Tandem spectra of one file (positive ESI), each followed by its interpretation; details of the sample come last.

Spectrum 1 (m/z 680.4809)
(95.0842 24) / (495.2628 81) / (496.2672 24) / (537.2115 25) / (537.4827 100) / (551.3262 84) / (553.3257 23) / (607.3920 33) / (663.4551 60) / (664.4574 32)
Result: Best ion formula, uncertain: C42H67NO4P+. tR 9.6 min.

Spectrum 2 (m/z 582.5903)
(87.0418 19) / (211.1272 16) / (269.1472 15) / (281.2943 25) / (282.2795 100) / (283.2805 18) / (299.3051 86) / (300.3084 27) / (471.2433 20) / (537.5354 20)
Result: Best ion formula, uncertain: C36H76N3O2+. This ion alone may not settle the call. tR 10.6 min.

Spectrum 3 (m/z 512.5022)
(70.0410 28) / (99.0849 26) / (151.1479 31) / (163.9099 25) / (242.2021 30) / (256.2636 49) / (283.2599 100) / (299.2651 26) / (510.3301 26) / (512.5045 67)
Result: Best ion formula, uncertain: C32H66NO3+. Much of the strong signal is not assigned to this ion. tR 10.1 min.

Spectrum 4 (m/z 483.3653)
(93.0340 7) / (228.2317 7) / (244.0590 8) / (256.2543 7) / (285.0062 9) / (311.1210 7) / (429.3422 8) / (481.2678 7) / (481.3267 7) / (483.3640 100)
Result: Best ion formula, uncertain: C26H52NaO6+. This ion alone may not settle the call. tR 9.7 min.

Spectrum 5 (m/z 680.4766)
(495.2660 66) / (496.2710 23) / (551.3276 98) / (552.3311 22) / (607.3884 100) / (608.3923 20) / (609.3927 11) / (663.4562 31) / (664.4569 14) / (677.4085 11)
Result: Likely Tris(2,4-di-tert-butylphenyl)phosphate, CC(C)(C)c1ccc(OP(=O)(Oc2ccc(C(C)(C)C)cc2C(C)(C)C)Oc2ccc(C(C)(C)C)cc2C(C)(C)C)c(C(C)(C)C)c1 or a close isomer (C42H63O4P, [M+NH4]+). Class: Organic phosphoric acids and derivatives. tR 13.0 min.
Peaks:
495.2660 = C30H40O4P+
551.3276 = C34H48O4P+
607.3884 = C38H56O4P+ (loss of C4H11N)
663.4562 = C42H64O4P+ (loss of NH3)
Candidates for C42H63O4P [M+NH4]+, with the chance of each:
Tris(2,4-di-tert-butylphenyl)phosphate, CC(C)(C)c1ccc(OP(=O)(Oc2ccc(C(C)(C)C)cc2C(C)(C)C)Oc2ccc(C(C)(C)C)cc2C(C)(C)C)c(C(C)(C)C)c1, p=0.36
not listed, p=0.64

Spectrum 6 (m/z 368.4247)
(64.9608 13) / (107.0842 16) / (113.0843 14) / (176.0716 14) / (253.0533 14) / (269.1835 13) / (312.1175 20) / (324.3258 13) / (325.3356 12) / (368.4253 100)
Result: Best ion formula, uncertain: C25H54N+. A better scan would help confirm this. Much of the strong signal is not assigned to this ion. tR 10.7 min.

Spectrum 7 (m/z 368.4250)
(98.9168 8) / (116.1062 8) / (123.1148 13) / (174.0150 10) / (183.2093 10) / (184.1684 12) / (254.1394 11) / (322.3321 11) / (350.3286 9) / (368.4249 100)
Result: Ion formula C25H54N+; adduct and structure open. tR 11.9 min.

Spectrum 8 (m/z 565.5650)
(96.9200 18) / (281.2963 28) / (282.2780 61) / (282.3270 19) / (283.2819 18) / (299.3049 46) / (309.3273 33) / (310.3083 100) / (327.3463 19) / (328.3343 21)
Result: [M+H]+ of C36H72N2O2; a weak lead is N-[2-(hexadecanoylamino)ethyl]octadecanamide, CCCCCCCCCCCCCCCCCC(=O)NCCNC(=O)CCCCCCCCCCCCCCC or something close to it. A better scan would help confirm this. tR 10.8 min.
Peaks:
281.2963 = C18H37N2+
282.2780 = C18H36NO+
299.3049 = C18H39N2O+
309.3273 = C20H41N2+
310.3083 = C20H40NO+
Candidates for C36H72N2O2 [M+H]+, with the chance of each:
N-[2-(hexadecanoylamino)ethyl]octadecanamide, CCCCCCCCCCCCCCCCCC(=O)NCCNC(=O)CCCCCCCCCCCCCCC, p=0.68
not listed, p=0.32

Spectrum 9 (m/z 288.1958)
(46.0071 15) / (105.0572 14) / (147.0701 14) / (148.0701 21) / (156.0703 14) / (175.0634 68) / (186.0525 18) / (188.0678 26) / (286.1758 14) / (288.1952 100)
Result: Ion formula C18H26NO2+; adduct and structure open. tR 13.1 min.

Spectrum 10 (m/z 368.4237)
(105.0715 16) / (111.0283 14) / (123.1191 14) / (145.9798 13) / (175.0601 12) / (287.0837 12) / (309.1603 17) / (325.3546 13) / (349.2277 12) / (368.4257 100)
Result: Best ion formula, uncertain: C25H54N+. A better scan would help confirm this. Much of the strong signal is not assigned to this ion. tR 9.7 min.

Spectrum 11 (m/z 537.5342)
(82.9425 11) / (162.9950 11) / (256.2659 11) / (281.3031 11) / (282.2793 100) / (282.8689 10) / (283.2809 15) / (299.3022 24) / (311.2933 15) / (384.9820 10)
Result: Best ion formula, uncertain: C34H69N2O2+. tR 11.1 min.
Peaks:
282.2793 = C18H36NO+
299.3022 = C18H39N2O+
311.2933 = C20H39O2+
Candidates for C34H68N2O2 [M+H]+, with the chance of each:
N-[2-(hexadecanoylamino)ethyl]hexadecanamide, CCCCCCCCCCCCCCCC(=O)NCCNC(=O)CCCCCCCCCCCCCCC, p=0.38
not listed, p=0.62

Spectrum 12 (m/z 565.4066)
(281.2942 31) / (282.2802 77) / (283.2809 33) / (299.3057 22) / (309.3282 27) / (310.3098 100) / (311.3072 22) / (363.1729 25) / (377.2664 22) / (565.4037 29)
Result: Best ion formula, uncertain: C40H53O2+. This spectrum alone may not be enough to confirm it. Much of the strong signal is not assigned to this ion. tR 10.4 min.

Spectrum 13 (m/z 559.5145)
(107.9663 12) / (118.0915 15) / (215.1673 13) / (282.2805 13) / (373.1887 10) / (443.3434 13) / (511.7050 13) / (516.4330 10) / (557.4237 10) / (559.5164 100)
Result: Best ion formula, uncertain: C34H68N2NaO2+. This ion alone may not settle the call. tR 10.4 min.

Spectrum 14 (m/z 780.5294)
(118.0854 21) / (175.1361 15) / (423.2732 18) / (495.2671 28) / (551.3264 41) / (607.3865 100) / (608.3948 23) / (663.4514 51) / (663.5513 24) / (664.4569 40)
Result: Fragments with one fitting formula: 118.0854 C5H12NO2+. tR 13.0 min.

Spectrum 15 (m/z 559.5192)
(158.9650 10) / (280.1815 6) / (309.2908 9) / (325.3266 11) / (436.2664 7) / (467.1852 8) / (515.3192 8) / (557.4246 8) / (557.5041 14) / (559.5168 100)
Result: Best ion formula, uncertain: C34H68N2NaO2+. This ion alone may not settle the call. tR 11.0 min.

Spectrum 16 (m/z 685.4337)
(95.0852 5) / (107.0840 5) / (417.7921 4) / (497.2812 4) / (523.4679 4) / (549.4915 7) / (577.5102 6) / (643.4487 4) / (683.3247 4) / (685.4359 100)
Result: Ion formula C42H63NaO4P+; adduct and structure open. This ion alone may not settle the call. tR 9.5 min.

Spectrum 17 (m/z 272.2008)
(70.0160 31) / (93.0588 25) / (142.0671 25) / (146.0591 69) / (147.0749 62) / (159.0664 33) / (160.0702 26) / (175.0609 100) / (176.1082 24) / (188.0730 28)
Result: Likely formula C18H25NO ([M+H]+, ion C18H26NO+). Much of the strong signal is not assigned to this ion. tR 10.1 min.

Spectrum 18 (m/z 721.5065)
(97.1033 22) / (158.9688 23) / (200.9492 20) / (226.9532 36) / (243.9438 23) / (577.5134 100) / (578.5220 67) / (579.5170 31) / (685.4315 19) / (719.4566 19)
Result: Best ion formula, uncertain: C44H70N2O4P+. This ion alone may not settle the call. Much of the strong signal is not assigned to this ion. tR 13.2 min.

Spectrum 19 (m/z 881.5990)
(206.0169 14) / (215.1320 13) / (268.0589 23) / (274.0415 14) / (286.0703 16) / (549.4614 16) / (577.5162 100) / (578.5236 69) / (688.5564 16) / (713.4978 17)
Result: Best ion formula, uncertain: C45H87NO13P+. What was isolated is the M+1 isotope of that ion. tR 9.5 min.

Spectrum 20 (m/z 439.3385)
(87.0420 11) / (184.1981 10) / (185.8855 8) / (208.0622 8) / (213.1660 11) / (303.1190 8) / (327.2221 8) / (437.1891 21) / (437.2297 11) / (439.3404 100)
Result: Best ion formula, uncertain: C24H48NaO5+. This ion alone may not settle the call. tR 9.7 min.

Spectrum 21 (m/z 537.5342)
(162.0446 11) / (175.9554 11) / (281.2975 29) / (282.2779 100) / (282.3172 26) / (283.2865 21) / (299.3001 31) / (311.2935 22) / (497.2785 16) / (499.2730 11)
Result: Best ion formula, uncertain: C34H69N2O2+. tR 10.5 min.

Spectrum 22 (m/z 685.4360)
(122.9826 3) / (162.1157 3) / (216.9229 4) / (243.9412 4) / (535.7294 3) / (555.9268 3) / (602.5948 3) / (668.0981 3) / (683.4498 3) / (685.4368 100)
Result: Ion formula C42H63NaO4P+; adduct and structure open. This ion alone may not settle the call. tR 12.9 min.

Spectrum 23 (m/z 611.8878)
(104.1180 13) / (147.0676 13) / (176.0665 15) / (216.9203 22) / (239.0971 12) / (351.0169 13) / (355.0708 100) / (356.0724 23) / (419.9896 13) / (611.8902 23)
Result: Fragments with one fitting formula: 104.1180 C4H14N3+. tR 12.6 min.

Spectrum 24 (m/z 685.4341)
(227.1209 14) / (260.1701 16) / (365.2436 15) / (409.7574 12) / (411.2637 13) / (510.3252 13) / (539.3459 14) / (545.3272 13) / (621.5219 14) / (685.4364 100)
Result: Ion formula C42H63NaO4P+; adduct and structure open. This ion alone may not settle the call. tR 10.0 min.

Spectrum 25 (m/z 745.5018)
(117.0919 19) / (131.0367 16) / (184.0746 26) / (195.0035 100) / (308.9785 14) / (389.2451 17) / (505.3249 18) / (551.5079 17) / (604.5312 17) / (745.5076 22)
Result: Best ion formula, uncertain: C38H75NaO10P+. Class: Glycerophospholipids. tR 9.8 min.
Peaks:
117.0919 = C6H13O2+

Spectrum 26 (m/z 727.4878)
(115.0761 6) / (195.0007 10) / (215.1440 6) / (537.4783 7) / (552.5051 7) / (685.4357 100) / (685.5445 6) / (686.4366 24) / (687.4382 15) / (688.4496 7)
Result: Precursor loses C3H6 to 685.4357. Fragments with one fitting formula: 115.0761 C6H11O2+. tR 9.6 min.

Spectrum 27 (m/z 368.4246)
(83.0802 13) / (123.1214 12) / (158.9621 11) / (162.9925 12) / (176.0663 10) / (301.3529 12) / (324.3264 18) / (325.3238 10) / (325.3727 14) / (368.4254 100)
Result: Best ion formula, uncertain: C25H54N+. A better scan would help confirm this. tR 12.4 min.

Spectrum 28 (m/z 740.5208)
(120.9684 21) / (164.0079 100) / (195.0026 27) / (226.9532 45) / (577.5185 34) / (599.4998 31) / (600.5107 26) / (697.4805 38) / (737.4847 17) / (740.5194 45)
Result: Best ion formula, uncertain: C39H76NNaO8P+. Class: Glycerophospholipids. tR 13.2 min.
Peaks:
120.9684 = C2H2O4P+
164.0079 = C2H8NNaO4P+
195.0026 = C3H9NaO6P+
599.4998 = C37H68NaO4+
697.4805 = C37H71NaO8P+ (loss of C2H5N)
740.5194 = precursor

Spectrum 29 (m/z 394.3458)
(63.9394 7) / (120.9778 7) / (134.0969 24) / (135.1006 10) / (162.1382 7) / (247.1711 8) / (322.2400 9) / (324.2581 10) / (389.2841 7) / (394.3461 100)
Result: Ion formula C28H44N+; adduct and structure open. A better scan would help confirm this. tR 10.6 min.

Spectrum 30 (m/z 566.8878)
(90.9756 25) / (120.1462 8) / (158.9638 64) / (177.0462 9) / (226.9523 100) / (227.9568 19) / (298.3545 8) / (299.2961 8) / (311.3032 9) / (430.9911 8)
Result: Likely inorganic or metal-containing ion. A better scan would help confirm this. tR 13.2 min.

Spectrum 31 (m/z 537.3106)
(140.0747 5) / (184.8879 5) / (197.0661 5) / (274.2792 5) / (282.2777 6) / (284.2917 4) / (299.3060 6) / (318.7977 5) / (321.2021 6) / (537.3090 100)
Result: Best ion formula, uncertain: C31H47NaO4P+. This ion alone may not settle the call. tR 9.6 min.

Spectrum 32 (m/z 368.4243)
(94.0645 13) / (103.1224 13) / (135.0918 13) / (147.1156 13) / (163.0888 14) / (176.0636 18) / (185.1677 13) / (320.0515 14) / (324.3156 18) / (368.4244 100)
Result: Best ion formula, uncertain: C25H54N+. A better scan would help confirm this. tR 11.3 min.

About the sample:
Study organism: Homo sapiens
Acquired on: maXis
Preparation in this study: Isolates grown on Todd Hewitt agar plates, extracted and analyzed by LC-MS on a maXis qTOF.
Medium: Todd Hewitt agar
Material: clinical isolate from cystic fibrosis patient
Project: CF Strains Todd Hewitt Agar
Keywords: Cystic fibrosis, bacterial isolates
MassIVE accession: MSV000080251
